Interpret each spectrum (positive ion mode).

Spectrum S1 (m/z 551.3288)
m/z=551.3282 abundance=100 annotation=precursor, m/z=439.2064 abundance=47 annotation=C26H32O4P+, m/z=495.2685 abundance=43 annotation=C30H40O4P+, m/z=383.1412 abundance=20 annotation=C22H24O4P+, m/z=327.0799 abundance=12 annotation=C18H16O4P+
Result: [M+H]+ of C34H47O4P; best candidate, uncertain: bis(2,4-ditert-butylphenyl) phenyl phosphate, CC(C)(C)c1ccc(OP(=O)(Oc2ccccc2)Oc2ccc(C(C)(C)C)cc2C(C)(C)C)c(C(C)(C)C)c1. Retention time: 342 s.
Candidates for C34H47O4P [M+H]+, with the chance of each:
  bis(2,4-ditert-butylphenyl) phenyl phosphate, CC(C)(C)c1ccc(OP(=O)(Oc2ccccc2)Oc2ccc(C(C)(C)C)cc2C(C)(C)C)c(C(C)(C)C)c1, p=55%
  none of these, p=45%

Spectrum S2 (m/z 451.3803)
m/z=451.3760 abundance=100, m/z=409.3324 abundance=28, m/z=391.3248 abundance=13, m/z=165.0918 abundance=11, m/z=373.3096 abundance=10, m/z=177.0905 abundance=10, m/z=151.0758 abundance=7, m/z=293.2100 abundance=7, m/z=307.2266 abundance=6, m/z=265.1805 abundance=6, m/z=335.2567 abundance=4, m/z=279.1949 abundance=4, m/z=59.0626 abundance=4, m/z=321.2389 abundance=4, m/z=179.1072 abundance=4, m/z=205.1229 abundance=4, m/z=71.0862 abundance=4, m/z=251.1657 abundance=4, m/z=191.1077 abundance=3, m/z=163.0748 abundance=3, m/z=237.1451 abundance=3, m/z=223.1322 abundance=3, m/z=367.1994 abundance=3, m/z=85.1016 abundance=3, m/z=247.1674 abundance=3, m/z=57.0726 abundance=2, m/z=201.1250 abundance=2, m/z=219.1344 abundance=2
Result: Losses from the precursor: C3H6 to 409.3324. By mass alone: 85.1016 C6H13+, 71.0862 C5H11+. Retention time: 337 s.

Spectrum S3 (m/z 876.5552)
m/z=876.5551 abundance=100 annotation=precursor, m/z=693.4869 abundance=12, m/z=817.4797 abundance=10 annotation=C47H71NaO8P+, m/z=778.5323 abundance=1, m/z=599.5048 abundance=1, m/z=671.5187 abundance=1, m/z=852.5602 abundance=1, m/z=818.5848 abundance=1, m/z=831.5555 abundance=1, m/z=873.7439 abundance=1, m/z=793.5274 abundance=1
Result: Likely formula C50H80NO8P ([M+Na]+, ion C50H80NNaO8P+). Retention time: 346 s.

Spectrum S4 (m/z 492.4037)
m/z=102.1283 abundance=100 annotation=C6H16N+, m/z=492.4064 abundance=81 annotation=precursor, m/z=391.2859 abundance=7 annotation=C24H39O4+, m/z=149.0227 abundance=5 annotation=C8H5O3+
Result: Tentative composition C30H54NO4+. A better scan would help confirm this. Retention time: 328 s.

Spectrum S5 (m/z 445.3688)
m/z=445.3662 abundance=100 annotation=precursor, m/z=428.3801 abundance=32, m/z=185.1174 abundance=14 annotation=C10H17O3+, m/z=427.3565 abundance=8 annotation=C29H47O2+, m/z=186.1203 abundance=8, m/z=139.0751 abundance=7 annotation=C8H11O2+, m/z=307.2986 abundance=6 annotation=C21H39O+, m/z=417.3737 abundance=6 annotation=C28H49O2+, m/z=165.0922 abundance=4 annotation=C10H13O2+, m/z=289.2855 abundance=4, m/z=298.2471 abundance=3, m/z=123.1162 abundance=2 annotation=C9H15+, m/z=399.3577 abundance=2, m/z=409.3546 abundance=2, m/z=151.0745 abundance=2 annotation=C9H11O2+, m/z=403.3567 abundance=2 annotation=C27H47O2+, m/z=319.2356 abundance=2, m/z=203.1264 abundance=2, m/z=385.3582 abundance=2, m/z=137.0609 abundance=2 annotation=C8H9O2+, m/z=139.1110 abundance=2 annotation=C9H15O+, m/z=179.0669 abundance=2, m/z=57.0735 abundance=2, m/z=389.3039 abundance=2 annotation=C25H41O3+, m/z=177.1609 abundance=2, m/z=69.0739 abundance=1, m/z=163.1423 abundance=1, m/z=135.1199 abundance=1
Result: Tentative composition C29H49O3+. A better scan would help confirm this. Retention time: 335 s.

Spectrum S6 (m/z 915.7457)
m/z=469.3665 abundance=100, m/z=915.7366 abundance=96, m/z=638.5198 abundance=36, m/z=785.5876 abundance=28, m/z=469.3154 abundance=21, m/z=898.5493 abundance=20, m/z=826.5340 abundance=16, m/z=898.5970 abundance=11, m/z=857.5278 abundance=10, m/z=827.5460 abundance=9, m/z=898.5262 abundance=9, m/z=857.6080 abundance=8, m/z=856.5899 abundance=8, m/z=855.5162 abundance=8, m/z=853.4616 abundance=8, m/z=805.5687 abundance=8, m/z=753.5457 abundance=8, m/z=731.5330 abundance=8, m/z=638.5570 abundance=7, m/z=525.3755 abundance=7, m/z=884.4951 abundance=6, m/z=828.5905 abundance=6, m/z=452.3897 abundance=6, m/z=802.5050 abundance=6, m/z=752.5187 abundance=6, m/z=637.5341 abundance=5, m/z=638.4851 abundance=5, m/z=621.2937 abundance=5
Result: Tentative composition C58H100NaO6+. A better scan would help confirm this. Retention time: 337 s.

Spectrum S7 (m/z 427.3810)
m/z=185.1160 abundance=100 annotation=C10H17O3+, m/z=139.1128 abundance=22 annotation=C9H15O+, m/z=315.2507 abundance=22 annotation=C18H35O4+, m/z=410.3618 abundance=15, m/z=203.1288 abundance=10 annotation=C10H19O4+, m/z=121.1014 abundance=9 annotation=C9H13+, m/z=105.0265 abundance=9, m/z=409.3627 abundance=8, m/z=297.2484 abundance=8, m/z=57.0719 abundance=6, m/z=344.9766 abundance=6, m/z=410.2891 abundance=5, m/z=184.0749 abundance=4, m/z=111.1200 abundance=4, m/z=297.2330 abundance=4, m/z=167.1066 abundance=4 annotation=C10H15O2+, m/z=62.9864 abundance=4
Result: Likely formula C26H50O4 ([M+H]+, ion C26H51O4+). Likely class: Fatty Acyls. Retention time: 335 s.
Candidates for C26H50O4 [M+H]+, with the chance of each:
  Dioctyl sebacate, CCCCCCCCOC(=O)CCCCCCCCC(=O)OCCCCCCCC, p=23%
  bis (2ethylhexyl) sebacate, CCCCC(CC)COC(=O)CCCCCCCCC(=O)OCC(CC)CCCC, p=11%
  none of these, p=66%

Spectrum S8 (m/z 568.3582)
m/z=551.3293 abundance=100 annotation=C34H48O4P+, m/z=439.2036 abundance=47 annotation=C26H32O4P+, m/z=495.2666 abundance=39 annotation=C30H40O4P+, m/z=568.3535 abundance=16 annotation=precursor, m/z=383.1391 abundance=14 annotation=C22H24O4P+, m/z=327.0771 abundance=6 annotation=C18H16O4P+
Result: Likely formula C34H47O4P ([M+NH4]+, ion C34H51NO4P+). Retention time: 340 s.
Candidates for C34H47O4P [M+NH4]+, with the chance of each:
  bis(2,4-ditert-butylphenyl) phenyl phosphate, CC(C)(C)c1ccc(OP(=O)(Oc2ccccc2)Oc2ccc(C(C)(C)C)cc2C(C)(C)C)c(C(C)(C)C)c1, p=22%
  CC(C)(C)c1ccc(OP(=O)(Oc2ccc(C(C)(C)C)cc2)Oc2ccc(C(C)(C)C)cc2C(C)(C)C)cc1 (in silico), p=12%
  none of these, p=66%

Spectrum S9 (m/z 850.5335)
m/z=850.5449 abundance=100 annotation=precursor, m/z=791.4661 abundance=11 annotation=C45H69NaO8P+, m/z=832.5907 abundance=11, m/z=667.4705 abundance=9, m/z=184.0731 abundance=2
Result: Likely formula C48H78NO8P ([M+Na]+, ion C48H78NNaO8P+). Likely class: Glycerophospholipids. Retention time: 324 s.

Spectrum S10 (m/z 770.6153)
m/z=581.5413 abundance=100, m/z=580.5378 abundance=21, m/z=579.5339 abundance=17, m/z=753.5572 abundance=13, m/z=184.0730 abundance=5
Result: Tentative composition C41H86N3NaO6P+. This ion alone may not settle the call. Retention time: 393 s.

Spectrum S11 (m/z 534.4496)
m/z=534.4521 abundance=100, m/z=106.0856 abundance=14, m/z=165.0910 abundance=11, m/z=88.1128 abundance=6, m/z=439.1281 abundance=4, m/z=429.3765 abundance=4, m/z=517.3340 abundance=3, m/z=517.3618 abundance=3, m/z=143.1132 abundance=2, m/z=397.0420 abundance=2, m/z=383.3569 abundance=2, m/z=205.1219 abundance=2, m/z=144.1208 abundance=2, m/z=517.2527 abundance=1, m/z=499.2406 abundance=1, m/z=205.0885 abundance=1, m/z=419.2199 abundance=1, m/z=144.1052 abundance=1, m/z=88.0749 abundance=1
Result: By mass alone: 106.0856 C4H12NO2+, 88.1128 C5H14N+, 88.0749 C4H10NO+. Retention time: 325 s.

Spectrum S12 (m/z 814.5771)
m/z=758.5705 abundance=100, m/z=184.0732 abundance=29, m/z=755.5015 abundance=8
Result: Tentative composition C46H82NNaO7P+. This ion alone may not settle the call. Retention time: 394 s.

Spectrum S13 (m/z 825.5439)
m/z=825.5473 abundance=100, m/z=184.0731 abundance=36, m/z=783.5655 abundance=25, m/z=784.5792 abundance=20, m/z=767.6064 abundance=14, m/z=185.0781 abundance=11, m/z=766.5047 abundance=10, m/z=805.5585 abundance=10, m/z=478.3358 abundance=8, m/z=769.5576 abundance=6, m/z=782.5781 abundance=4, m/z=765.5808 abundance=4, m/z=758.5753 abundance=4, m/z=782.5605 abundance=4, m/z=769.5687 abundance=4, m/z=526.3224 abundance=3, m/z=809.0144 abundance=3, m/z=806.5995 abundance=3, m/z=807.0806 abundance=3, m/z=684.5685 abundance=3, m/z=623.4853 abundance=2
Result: Tentative composition C44H78N2O10P+. A better scan would help confirm this. Retention time: 372 s.

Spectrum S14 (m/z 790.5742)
m/z=790.5762 abundance=100 annotation=precursor, m/z=184.0731 abundance=14 annotation=C5H15NO4P+, m/z=649.5192 abundance=10, m/z=550.3359 abundance=1
Result: Likely the lipid PC O-38:7 (C46H80NO7P, [M+H]+). Retention time: 389 s.

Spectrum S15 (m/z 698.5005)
m/z=681.4714 abundance=100 annotation=C42H65O7+, m/z=698.5000 abundance=46 annotation=precursor, m/z=119.0855 abundance=16 annotation=C9H11+
Result: Tentative composition C42H68NO7+. Retention time: 373 s.
Candidates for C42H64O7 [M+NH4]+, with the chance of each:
  CCCCCCCCCCCCCCCCCC(=O)OCC(O)C1OC(c2ccc(C)c(C)c2)OC2COC(c3ccc(C)c(C)c3)OC21, p=14%
  none of these, p=86%

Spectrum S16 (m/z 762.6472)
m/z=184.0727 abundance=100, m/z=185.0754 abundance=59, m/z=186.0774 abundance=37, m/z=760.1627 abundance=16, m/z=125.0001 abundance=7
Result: Tentative composition C42H89N3O6P+. This ion alone may not settle the call. Retention time: 401 s.

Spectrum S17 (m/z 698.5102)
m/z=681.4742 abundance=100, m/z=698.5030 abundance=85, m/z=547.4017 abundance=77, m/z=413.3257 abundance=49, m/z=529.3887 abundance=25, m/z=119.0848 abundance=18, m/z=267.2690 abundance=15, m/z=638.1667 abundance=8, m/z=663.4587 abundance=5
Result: Tentative formulas, best first: C37H74NNaO7P+ (score 0.37, explains 84%). Retention time: 355 s.

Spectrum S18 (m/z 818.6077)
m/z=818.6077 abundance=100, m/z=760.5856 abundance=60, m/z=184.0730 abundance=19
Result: Tentative composition C48H85NO7P+. A better scan would help confirm this. Retention time: 399 s.

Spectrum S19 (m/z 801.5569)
m/z=219.1740 abundance=100 annotation=C15H23O+, m/z=801.5529 abundance=60 annotation=precursor, m/z=784.5258 abundance=48 annotation=C48H70N3O6+, m/z=728.4654 abundance=16 annotation=C44H62N3O6+, m/z=203.1431 abundance=8 annotation=C14H19O+, m/z=220.1441 abundance=8 annotation=C12H18N3O+, m/z=220.0285 abundance=7, m/z=798.9961 abundance=6, m/z=220.2575 abundance=4, m/z=672.4023 abundance=4 annotation=C40H54N3O6+
Result: [M+NH4]+ of C48H69N3O6; best candidate, uncertain: Irganox 3114, CC(C)(C)c1cc(Cn2c(=O)n(Cc3cc(C(C)(C)C)c(O)c(C(C)(C)C)c3)c(=O)n(Cc3cc(C(C)(C)C)c(O)c(C(C)(C)C)c3)c2=O)cc(C(C)(C)C)c1O. Likely class: Benzene and substituted derivatives. Retention time: 341 s.
Candidates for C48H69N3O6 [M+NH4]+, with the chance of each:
  Irganox 3114, CC(C)(C)c1cc(Cn2c(=O)n(Cc3cc(C(C)(C)C)c(O)c(C(C)(C)C)c3)c(=O)n(Cc3cc(C(C)(C)C)c(O)c(C(C)(C)C)c3)c2=O)cc(C(C)(C)C)c1O, p=66%
  none of these, p=34%

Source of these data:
Organism or sample type: Mus musculus
Study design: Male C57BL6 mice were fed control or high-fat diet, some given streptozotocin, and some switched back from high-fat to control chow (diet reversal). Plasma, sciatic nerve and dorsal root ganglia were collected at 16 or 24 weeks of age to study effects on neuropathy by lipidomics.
Strain: C57BL/6
Treatment: high-fat diet plus streptozotocin
Time: 16 weeks of age
Material: plasma
Data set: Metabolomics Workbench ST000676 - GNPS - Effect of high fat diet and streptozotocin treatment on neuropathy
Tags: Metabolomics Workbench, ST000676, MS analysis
